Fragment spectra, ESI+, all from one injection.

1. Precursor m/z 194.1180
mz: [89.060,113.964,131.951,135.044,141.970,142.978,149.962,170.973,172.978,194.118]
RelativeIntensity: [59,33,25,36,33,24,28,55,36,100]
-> Ion formula probably C11H16NO2+. This scan alone may not settle the call. Much of the strong signal is not assigned to this ion. RT 167 s.

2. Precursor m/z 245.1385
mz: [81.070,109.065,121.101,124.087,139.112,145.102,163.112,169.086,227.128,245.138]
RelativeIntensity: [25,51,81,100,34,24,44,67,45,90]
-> Ion formula probably C12H21O5+. (p = 0.53). RT 186 s.
Peak formulas, by exact mass: 245.138: C12H21O5+ precursor; 227.128: C12H19O4+ loss of H2O; 169.086: C9H13O3+ loss of C3H8O2; 163.112: C11H15O+ loss of CH6O4; 145.102: C11H13+; 139.112: C9H15O+; 121.101: C9H13+; 109.065: C7H9O+; 81.070: C6H9+

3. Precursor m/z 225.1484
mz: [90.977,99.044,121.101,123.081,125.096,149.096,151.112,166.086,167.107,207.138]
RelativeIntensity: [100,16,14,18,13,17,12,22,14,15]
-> Likely formula C13H20O3 ([M+H]+, ion C13H21O3+). RT 166 s.

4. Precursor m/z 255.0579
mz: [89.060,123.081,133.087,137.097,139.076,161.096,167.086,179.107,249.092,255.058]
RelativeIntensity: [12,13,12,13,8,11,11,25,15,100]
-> By mass alone: 167.086 C13H11+, 89.060 C4H9O2+. Commonly read as 89.060 (polyethylene glycol unit), though other structures fit. RT 184 s.

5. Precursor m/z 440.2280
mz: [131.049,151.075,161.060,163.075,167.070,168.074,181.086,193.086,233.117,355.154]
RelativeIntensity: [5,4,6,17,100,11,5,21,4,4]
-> Tentatively 5,5'-Dimethoxysecoisolariciresinol, COc1cc(CC(CO)C(CO)Cc2cc(OC)c(O)c(OC)c2)cc(OC)c1O (C22H30O8, [M+NH4]+). (p = 0.54). RT 179 s.
Peak formulas, by exact mass: 355.154: C21H23O5+ loss of CH11NO3; 233.117: C14H17O3+; 193.086: C11H13O3+; 181.086: C10H13O3+; 167.070: C9H11O3+; 163.075: C10H11O2+; 161.060: C10H9O2+; 151.075: C9H11O2+; 131.049: C9H7O+
Possible structures for C22H30O8 [M+NH4]+ (probability): 0.54 5,5'-Dimethoxysecoisolariciresinol, COc1cc(CC(CO)C(CO)Cc2cc(OC)c(O)c(OC)c2)cc(OC)c1O; 0.46 not listed

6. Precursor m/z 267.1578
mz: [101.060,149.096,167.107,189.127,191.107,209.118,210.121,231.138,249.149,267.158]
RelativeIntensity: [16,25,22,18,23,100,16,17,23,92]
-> Neutral losses: 2 H2O to 231.138. By mass alone: 149.096 C10H13O+, 101.060 C5H9O2+. Formula candidates: C13H24NaO4+ 0.09. RT 177 s.

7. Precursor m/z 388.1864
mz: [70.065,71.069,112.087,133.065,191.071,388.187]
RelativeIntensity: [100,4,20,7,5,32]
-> Formula candidates: C20H26N3O5+ 0.76. If right, neutral C20H25N3O5, [M+H]+. Assuming C20H26N3O5+: assigned ions: 191.071 C11H11O3+, 133.065 C9H9O+, 112.087 C5H10N3+, 70.065 C4H8N+. RT 182 s.

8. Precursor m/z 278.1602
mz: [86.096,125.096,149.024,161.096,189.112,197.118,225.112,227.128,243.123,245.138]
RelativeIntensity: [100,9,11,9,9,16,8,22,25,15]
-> Ion formula C12H24NO6+; adduct and structure open. This scan alone may not settle the call. (p = 0.94). RT 176 s.
Peak formulas, by exact mass: 243.123: C12H19O5+ loss of H2O + NH3; 225.112: C12H17O4+ loss of 2 H2O + NH3; 197.118: C11H17O3+ loss of CH7NO3; 189.112: C9H17O4+ loss of C3H7NO2; 161.096: C11H13O+; 149.024: C8H5O3+; 125.096: C8H13O+

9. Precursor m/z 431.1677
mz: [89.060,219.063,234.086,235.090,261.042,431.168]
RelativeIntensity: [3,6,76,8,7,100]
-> Tentatively COc1cc(C(O)C(CO)Oc2c(OC)cc(CCCO)cc2OC)ccc1O (C21H28O8, [M+Na]+). (p = 0.66). RT 183 s.
Peak formulas, by exact mass: 431.168: C21H28NaO8+ precursor; 234.086: C11H15NaO4+•; 219.063: C10H12NaO4+; 89.060: C4H9O2+
Possible structures for C21H28O8 [M+Na]+ (probability): 0.66 COc1cc(C(O)C(CO)Oc2c(OC)cc(CCCO)cc2OC)ccc1O; 0.03 COc1cc(C(O)CCO)cc(Oc2c(OC)cc(CCCO)cc2OC)c1O; 0.31 not listed

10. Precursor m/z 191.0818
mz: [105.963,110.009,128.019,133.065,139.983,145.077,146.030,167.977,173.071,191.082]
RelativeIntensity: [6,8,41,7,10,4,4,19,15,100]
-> Ion formula probably C10H11N2O2+. This scan alone may not settle the call. RT 165 s.

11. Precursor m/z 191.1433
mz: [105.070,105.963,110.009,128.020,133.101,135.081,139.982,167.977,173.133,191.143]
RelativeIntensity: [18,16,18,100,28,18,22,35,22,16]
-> Ion formula C13H19O+; adduct and structure open. Much of the strong signal is not assigned to this ion. RT 172 s.

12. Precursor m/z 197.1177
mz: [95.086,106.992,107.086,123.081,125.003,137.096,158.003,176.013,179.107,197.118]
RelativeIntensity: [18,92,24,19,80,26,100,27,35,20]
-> Ion formula C11H17O3+; adduct and structure open. This scan alone may not settle the call. Much of the strong signal is not assigned to this ion. RT 173 s.

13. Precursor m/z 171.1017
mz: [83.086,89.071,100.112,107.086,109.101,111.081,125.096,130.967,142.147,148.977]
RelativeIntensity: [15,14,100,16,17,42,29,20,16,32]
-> Likely formula C9H14O3 ([M+H]+, ion C9H15O3+). Much of the strong signal is not assigned to this ion. RT 162 s.

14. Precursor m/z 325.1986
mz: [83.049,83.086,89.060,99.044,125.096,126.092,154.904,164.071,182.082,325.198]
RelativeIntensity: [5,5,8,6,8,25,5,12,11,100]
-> By mass alone: 126.092 C7H12NO+, 125.096 C8H13O+, 99.044 C5H7O2+, 89.060 C4H9O2+, 83.086 C6H11+, 83.049 C5H7O+. Commonly read as 89.060 (polyethylene glycol unit), though other structures fit. RT 166 s.

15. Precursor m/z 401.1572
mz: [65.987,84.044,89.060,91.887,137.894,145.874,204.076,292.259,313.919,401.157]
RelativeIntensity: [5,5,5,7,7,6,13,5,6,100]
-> Ion formula probably C20H26NaO7+. RT 173 s.

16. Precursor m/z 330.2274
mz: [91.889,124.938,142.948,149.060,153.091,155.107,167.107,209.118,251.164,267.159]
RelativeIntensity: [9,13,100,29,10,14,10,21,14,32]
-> Likely formula C17H28O5 ([M+NH4]+, ion C17H32NO5+). Much of the strong signal is not assigned to this ion. RT 182 s.

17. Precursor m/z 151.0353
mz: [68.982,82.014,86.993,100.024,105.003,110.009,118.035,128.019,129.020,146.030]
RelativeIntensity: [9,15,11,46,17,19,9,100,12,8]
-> Probably not a sample metabolite as such: magnesium adduct ion, MgC5H7N2O2+. (p = 0.79). RT 181 s.

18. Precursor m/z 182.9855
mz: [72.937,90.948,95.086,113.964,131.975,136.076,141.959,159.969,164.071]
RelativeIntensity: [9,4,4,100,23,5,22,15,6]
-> Likely inorganic or metal-containing ion. (p = 0.80). RT 174 s.

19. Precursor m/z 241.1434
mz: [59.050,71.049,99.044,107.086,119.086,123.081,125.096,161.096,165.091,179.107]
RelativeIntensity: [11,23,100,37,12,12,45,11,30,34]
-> Likely formula C13H20O4 ([M+H]+, ion C13H21O4+). (p = 0.83). RT 163 s.
Peak formulas, by exact mass: 179.107: C11H15O2+ loss of C2H6O2; 165.091: C10H13O2+ loss of C3H8O2; 161.096: C11H13O+ loss of C2H8O3; 125.096: C8H13O+; 123.081: C8H11O+; 119.086: C9H11+; 107.086: C8H11+; 99.044: C5H7O2+; 71.049: C4H7O+; 59.050: C3H7O+
Possible structures for C13H20O4 [M+H]+ (probability): 0.13 6,6-dimethylundecane-2,5,7,10-tetrone, CC(=O)CCC(=O)C(C)(C)C(=O)CCC(C)=O (in silico); 0.08 tridecane-2,5,9,12-tetrone, CC(=O)CCC(=O)CCCC(=O)CCC(C)=O; 0.03 CC12CCC3(OO1)C(C)(C)CCC(=O)C3(C)O2; 0.76 not listed

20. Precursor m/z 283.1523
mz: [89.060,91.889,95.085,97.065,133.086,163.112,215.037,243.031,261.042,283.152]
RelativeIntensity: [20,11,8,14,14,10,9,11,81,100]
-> Ion formula probably C13H24NaO5+. This ion alone may not settle the call. RT 186 s.

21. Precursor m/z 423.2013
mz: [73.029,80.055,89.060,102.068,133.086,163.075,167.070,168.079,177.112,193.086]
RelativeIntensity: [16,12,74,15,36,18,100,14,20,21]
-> Ion formula probably C22H31O8+. This ion alone may not settle the call. (p = 0.80). RT 179 s.
Peak formulas, by exact mass: 193.086: C11H13O3+; 177.112: C8H17O4+; 168.079: C9H12O3+•; 167.070: C9H11O3+; 163.075: C10H11O2+; 133.086: C6H13O3+; 89.060: C4H9O2+; 73.029: C3H5O2+

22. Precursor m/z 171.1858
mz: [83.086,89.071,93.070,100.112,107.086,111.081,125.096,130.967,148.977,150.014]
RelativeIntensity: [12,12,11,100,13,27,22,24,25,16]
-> Likely formula C10H22N2 ([M+H]+, ion C10H23N2+). Much of the strong signal is not assigned to this ion. RT 164 s.

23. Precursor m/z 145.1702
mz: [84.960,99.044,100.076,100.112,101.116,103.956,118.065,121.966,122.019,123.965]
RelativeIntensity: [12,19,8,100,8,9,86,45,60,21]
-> Likely formula C8H20N2 ([M+H]+, ion C8H21N2+). Much of the strong signal is not assigned to this ion. RT 173 s.

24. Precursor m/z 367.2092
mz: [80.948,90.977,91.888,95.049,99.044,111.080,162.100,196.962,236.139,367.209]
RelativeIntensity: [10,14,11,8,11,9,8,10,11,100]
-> Ion formula probably C18H32NaO6+. This scan alone may not settle the call. RT 178 s.

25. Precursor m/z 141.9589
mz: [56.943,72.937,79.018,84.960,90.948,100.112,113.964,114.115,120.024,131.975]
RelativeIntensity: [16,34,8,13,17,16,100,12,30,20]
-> Likely inorganic or metal-containing ion. (p = 0.80). RT 169 s.

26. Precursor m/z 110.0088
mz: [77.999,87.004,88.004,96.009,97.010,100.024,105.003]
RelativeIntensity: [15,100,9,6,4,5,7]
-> Probably not a sample metabolite as such: magnesium adduct ion, MgC3H4NO2+. (p = 0.94). RT 166 s.

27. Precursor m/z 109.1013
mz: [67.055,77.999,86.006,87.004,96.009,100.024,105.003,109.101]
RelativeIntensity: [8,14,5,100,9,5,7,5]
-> Ion formula C8H13+; adduct and structure open. This scan alone may not settle the call. Much of the strong signal is not assigned to this ion. RT 172 s.

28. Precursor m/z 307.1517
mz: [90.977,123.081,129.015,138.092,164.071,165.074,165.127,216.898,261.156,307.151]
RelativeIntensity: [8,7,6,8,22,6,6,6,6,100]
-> Ion formula probably C15H24NaO5+. This scan alone may not settle the call. RT 168 s.

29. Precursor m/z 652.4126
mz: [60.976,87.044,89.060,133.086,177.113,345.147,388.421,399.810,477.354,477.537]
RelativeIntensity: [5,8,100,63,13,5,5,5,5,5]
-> Likely HO-PEG14-OH, OCCOCCOCCOCCOCCOCCOCCOCCOCCOCCOCCOCCOCCOCCO (C28H58O15, [M+NH4]+). Likely class: Organooxygen compounds. (p = 0.84). RT 171 s.
Peak formulas, by exact mass: 177.113: C8H17O4+; 133.086: C6H13O3+; 89.060: C4H9O2+; 87.044: C4H7O2+
Possible structures for C28H58O15 [M+NH4]+ (probability): 0.84 HO-PEG14-OH, OCCOCCOCCOCCOCCOCCOCCOCCOCCOCCOCCOCCOCCOCCO; 0.16 not listed

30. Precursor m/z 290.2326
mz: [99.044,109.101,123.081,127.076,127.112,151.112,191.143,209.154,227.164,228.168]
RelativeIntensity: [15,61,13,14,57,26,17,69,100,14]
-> Likely formula C15H28O4 ([M+NH4]+, ion C15H32NO4+). (p = 0.83). RT 168 s.
Peak formulas, by exact mass: 227.164: C13H23O3+ loss of C2H9NO; 209.154: C13H21O2+ loss of C2H11NO2; 191.143: C13H19O+ loss of C2H13NO3; 151.112: C10H15O+; 127.112: C8H15O+; 127.076: C7H11O2+; 123.081: C8H11O+; 109.101: C8H13+; 99.044: C5H7O2+

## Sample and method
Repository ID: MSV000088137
